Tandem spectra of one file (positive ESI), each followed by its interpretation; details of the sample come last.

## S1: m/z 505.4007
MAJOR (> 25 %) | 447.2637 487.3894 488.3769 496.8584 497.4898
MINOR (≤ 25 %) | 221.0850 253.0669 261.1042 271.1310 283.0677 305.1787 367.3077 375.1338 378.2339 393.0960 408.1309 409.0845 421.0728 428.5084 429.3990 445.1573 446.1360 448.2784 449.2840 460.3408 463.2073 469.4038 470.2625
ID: Composition C30H53N2O4+; not identified further. It comes off at 1686 s.

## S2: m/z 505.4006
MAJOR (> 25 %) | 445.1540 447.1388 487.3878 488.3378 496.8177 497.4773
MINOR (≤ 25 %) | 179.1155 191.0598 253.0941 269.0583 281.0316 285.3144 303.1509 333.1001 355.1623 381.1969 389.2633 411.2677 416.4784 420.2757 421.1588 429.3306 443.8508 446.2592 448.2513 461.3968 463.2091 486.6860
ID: Ion formula probably C30H53N2O4+. This scan alone may not settle the call. It comes off at 1715 s.

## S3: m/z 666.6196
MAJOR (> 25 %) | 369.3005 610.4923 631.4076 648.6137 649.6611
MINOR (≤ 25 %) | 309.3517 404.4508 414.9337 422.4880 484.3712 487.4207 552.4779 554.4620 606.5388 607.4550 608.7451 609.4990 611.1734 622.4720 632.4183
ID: Composition C45H80NO2+; not identified further. This scan alone may not settle the call. It comes off at 1708 s.

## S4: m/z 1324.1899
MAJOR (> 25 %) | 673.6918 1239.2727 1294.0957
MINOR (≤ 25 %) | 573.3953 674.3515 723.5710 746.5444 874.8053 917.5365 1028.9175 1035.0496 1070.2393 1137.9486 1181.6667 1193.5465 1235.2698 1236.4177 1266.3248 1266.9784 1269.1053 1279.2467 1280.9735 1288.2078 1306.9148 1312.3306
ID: Ion formula probably C90H156NaO4+. This ion alone may not settle the call. It comes off at 1737 s.

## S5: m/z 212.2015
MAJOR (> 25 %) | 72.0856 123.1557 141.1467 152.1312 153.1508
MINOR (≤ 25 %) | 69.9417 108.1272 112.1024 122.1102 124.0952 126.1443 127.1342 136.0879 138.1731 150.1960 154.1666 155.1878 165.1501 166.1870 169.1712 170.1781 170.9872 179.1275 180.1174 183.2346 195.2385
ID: Ion formula probably C13H26NO+. It comes off at 1722 s.

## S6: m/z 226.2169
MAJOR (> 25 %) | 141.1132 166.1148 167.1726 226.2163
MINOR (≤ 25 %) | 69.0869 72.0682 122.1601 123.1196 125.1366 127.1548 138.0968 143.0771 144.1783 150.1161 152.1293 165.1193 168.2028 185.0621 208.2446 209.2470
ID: Ion formula probably C14H28NO+. This scan alone may not settle the call. It comes off at 1716 s.

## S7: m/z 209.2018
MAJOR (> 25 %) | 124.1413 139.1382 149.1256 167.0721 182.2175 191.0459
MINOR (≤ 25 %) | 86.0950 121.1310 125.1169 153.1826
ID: Ion formula probably C13H25N2+. This scan alone may not settle the call. It comes off at 1727 s.

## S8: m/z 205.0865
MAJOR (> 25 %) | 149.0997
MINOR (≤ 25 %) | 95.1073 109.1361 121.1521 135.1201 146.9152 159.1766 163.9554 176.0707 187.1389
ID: Ion formula probably C12H13O3+. Much of the strong signal is not assigned to this ion. It comes off at 1734 s.

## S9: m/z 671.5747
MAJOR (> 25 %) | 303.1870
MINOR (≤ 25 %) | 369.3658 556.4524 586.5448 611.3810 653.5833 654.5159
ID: Composition C45H76NaO2+; not identified further. This scan alone may not settle the call. It comes off at 1709 s.

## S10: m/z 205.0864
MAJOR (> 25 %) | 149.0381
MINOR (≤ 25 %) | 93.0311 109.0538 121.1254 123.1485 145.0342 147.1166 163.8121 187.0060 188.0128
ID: Composition C12H13O3+; not identified further. This scan alone may not settle the call. It comes off at 1689 s.

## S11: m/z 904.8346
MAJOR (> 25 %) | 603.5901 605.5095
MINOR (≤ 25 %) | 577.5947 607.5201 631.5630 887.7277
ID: Ion formula probably C57H110NO6+. It comes off at 1713 s.

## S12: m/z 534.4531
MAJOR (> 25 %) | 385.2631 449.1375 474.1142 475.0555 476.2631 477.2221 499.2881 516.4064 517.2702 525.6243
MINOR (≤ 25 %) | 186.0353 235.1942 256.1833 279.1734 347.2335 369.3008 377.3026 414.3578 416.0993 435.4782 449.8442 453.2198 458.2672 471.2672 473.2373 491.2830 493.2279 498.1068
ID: Ion formula probably C33H60NO4+. It comes off at 1723 s.

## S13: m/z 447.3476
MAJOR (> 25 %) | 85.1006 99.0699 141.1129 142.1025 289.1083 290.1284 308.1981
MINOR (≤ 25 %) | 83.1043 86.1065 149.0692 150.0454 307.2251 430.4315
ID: Ion formula probably C28H47O4+. This scan alone may not settle the call. Much of the strong signal is not assigned to this ion. It comes off at 1684 s.

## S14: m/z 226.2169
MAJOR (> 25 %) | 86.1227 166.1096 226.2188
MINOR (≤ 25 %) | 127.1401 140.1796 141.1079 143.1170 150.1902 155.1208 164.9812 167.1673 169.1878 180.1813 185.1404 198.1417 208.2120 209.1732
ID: Ion formula probably C14H28NO+. This scan alone may not settle the call. It comes off at 1685 s.

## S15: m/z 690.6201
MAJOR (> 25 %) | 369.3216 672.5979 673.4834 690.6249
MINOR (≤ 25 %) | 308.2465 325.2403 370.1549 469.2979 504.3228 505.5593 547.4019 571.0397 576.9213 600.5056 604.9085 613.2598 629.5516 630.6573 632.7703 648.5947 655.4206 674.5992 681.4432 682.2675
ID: Ion formula probably C47H80NO2+. This scan alone may not settle the call. Much of the strong signal is not assigned to this ion. It comes off at 1689 s.

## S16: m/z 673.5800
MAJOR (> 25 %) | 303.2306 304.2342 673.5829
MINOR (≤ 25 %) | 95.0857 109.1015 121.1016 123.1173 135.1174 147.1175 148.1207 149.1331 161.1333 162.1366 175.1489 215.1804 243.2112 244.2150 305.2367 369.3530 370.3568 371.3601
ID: Fragments with one fitting formula: 161.1333 C12H17+, 147.1175 C11H15+. No formula scored well. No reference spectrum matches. It comes off at 1701 s.

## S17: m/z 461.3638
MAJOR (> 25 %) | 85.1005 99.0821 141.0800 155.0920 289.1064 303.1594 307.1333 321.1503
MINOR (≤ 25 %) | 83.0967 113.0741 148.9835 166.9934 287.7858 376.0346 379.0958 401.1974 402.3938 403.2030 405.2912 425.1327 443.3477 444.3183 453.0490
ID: Ion formula probably C29H49O4+. This ion alone may not settle the call. Much of the strong signal is not assigned to this ion. It comes off at 1724 s.

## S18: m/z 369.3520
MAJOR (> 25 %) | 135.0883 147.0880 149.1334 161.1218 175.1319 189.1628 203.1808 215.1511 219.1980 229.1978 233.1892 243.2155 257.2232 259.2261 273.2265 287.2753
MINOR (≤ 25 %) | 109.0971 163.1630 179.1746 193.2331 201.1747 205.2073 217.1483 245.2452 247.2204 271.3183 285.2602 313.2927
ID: Ion formula probably C27H45+. This scan alone may not settle the call. Much of the strong signal is not assigned to this ion. It comes off at 1681 s.

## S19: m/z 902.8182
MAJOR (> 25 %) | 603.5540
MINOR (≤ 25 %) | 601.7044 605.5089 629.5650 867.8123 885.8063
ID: Ion formula probably C57H108NO6+. This scan alone may not settle the call. It comes off at 1682 s.

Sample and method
Instrument: LTQ Velos ETD
Method: LC-MS/MS lipidomics, positive mode
Run type: pooled QC
Title: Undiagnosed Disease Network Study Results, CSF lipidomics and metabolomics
